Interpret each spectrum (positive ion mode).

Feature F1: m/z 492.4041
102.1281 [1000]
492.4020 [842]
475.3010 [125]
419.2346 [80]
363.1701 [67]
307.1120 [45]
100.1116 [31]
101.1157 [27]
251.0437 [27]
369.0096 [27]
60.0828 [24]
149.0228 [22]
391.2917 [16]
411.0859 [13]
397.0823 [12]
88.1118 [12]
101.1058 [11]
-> Ion formula probably C30H54NO4+. This scan alone may not settle the call. Estimated probability 0.73. Retention 3.9 min.

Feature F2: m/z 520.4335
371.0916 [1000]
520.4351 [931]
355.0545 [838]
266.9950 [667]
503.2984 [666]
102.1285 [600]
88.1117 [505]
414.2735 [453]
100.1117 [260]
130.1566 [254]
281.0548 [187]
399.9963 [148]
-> Small ions: 102.1285 C6H16N+, 100.1117 C6H14N+, 88.1117 C5H14N+. No confident formula. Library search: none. Retention 4.9 min.

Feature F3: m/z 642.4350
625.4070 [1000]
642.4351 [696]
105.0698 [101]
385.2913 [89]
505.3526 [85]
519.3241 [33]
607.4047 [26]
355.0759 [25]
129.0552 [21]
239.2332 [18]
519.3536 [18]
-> Ion formula probably C38H60NO7+. Estimated probability 0.51. Retention 5.0 min.
Candidates for C38H56O7 [M+NH4]+, with the chance of each: CCCCCCCCCCCCCCCC(=O)OCC(O)C1OC(c2ccc(C)cc2)OC2COC(c3ccc(C)cc3)OC21 (in silico) 10% | none of these 90%
Assigned peaks: 105.0698 C8H9+ | 505.3526 C30H49O6+ | 625.4070 C38H57O7+ loss of NH3 | 642.4351 C38H60NO7+ (precursor)

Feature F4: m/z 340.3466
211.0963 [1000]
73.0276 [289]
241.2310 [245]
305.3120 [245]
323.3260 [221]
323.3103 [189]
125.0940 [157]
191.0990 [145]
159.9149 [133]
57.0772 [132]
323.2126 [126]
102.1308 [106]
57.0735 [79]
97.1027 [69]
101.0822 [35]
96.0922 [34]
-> Neutral losses: H2O + NH3 to 305.3120. Small ions: 73.0276 C3H5O2+. No confident formula. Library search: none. Retention 4.5 min.

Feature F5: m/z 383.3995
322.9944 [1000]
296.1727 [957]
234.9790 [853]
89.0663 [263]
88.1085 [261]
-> Ion formula probably C24H51N2O+. This scan alone may not settle the call. Retention 4.5 min.

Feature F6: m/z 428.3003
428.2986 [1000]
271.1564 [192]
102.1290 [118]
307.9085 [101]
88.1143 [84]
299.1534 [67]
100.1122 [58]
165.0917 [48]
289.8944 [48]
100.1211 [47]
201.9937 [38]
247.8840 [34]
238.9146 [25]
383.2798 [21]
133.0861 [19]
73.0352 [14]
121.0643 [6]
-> Neutral losses: CH3NO to 383.2798. Small ions: 102.1290 C6H16N+, 100.1122 C6H14N+. No confident formula. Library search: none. Retention 4.9 min.

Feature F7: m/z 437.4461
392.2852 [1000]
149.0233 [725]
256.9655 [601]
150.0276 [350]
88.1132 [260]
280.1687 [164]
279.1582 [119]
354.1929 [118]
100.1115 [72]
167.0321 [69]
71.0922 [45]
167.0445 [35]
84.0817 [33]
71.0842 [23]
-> Small ions: 100.1115 C6H14N+, 88.1132 C5H14N+. No confident formula. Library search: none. Retention 4.2 min.

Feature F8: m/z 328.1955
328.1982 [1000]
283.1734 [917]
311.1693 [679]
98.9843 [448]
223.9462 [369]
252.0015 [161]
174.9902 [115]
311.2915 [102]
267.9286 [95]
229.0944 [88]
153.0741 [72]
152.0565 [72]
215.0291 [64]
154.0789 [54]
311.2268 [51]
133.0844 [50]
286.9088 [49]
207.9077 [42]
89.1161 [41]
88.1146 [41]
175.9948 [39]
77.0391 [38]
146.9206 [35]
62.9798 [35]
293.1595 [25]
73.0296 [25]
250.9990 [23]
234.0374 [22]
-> Neutral losses: NH3 to 311.1693, CH3NO to 283.1734. No confident formula. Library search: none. Retention 4.5 min.

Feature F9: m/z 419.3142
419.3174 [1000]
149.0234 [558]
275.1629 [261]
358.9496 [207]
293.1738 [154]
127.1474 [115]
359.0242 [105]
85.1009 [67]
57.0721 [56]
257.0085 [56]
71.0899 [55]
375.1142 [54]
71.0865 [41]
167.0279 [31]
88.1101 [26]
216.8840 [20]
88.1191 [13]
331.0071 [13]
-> [M+H]+ of C26H42O4; probably Diisononyl phthalate, CC(C)CCCCCCOC(=O)c1ccccc1C(=O)OCCCCCCC(C)C or a near isomer. Estimated probability 0.73. Retention 4.8 min.
Candidates for C26H42O4 [M+H]+, with the chance of each: Diisononyl phthalate, CC(C)CCCCCCOC(=O)c1ccccc1C(=O)OCCCCCCC(C)C 73% | Bis(3,5,5-trimethylhexyl) phthalate, CC(CCOC(=O)c1ccccc1C(=O)OCCC(C)CC(C)(C)C)CC(C)(C)C 8% | none of these 19%
Assigned peaks: 71.0865 C5H11+ | 85.1009 C6H13+ | 127.1474 C9H19+ | 149.0234 C8H5O3+ | 275.1629 C17H23O3+ | 293.1738 C17H25O4+ | 419.3174 C26H43O4+ (precursor)

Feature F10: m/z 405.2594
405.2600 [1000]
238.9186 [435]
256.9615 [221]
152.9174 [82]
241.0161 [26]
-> Ion formula probably C22H38NaO5+. Retention 4.8 min.

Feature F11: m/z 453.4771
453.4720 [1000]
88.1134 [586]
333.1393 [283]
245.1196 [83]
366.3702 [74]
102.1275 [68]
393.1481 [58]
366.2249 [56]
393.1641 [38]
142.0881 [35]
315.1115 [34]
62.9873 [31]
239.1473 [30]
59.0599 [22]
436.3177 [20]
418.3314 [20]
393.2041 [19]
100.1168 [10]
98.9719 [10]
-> Small ions: 102.1275 C6H16N+, 88.1134 C5H14N+. No confident formula. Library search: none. Retention 5.1 min.

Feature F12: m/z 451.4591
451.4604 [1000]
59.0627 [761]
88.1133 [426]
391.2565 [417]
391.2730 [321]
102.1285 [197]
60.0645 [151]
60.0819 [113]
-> Small ions: 102.1285 C6H16N+, 88.1133 C5H14N+, 60.0819 C3H10N+. No confident formula. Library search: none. Retention 4.4 min.

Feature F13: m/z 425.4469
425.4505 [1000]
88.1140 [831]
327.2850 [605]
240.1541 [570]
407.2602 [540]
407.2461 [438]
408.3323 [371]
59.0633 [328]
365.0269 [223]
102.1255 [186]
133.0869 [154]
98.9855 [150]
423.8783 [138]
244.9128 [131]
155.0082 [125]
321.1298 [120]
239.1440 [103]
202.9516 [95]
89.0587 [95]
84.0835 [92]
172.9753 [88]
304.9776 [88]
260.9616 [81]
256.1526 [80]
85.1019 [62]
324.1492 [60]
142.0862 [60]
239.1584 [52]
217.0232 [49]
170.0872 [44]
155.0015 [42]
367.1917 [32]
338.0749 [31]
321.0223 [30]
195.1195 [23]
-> Small ions: 89.0587 C4H9O2+, 85.1019 C6H13+. No confident formula. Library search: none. Retention 4.2 min.

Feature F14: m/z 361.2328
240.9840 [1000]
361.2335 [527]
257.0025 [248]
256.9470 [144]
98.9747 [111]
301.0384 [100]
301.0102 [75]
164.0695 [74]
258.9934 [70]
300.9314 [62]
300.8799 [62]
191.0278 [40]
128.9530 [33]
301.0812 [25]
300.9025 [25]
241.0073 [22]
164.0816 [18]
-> Ion formula probably C20H34NaO4+. This ion alone may not settle the call. Retention 4.7 min.

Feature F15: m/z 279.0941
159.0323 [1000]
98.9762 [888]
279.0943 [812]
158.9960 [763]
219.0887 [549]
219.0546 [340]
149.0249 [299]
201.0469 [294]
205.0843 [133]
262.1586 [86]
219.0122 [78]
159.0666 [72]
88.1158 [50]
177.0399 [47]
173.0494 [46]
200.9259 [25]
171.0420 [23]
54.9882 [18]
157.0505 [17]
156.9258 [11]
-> Reads as metal adduct ion. Estimated probability 0.62. Retention 4.2 min.

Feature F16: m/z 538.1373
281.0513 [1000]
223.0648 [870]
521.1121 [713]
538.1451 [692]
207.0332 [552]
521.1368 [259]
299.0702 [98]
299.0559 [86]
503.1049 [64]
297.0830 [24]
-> Reads as siloxane background ion. Estimated probability 0.95. Retention 4.3 min.

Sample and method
Sample metadata: run type: standard; material: lipid standards; method: QTOF positive mode
Dataset: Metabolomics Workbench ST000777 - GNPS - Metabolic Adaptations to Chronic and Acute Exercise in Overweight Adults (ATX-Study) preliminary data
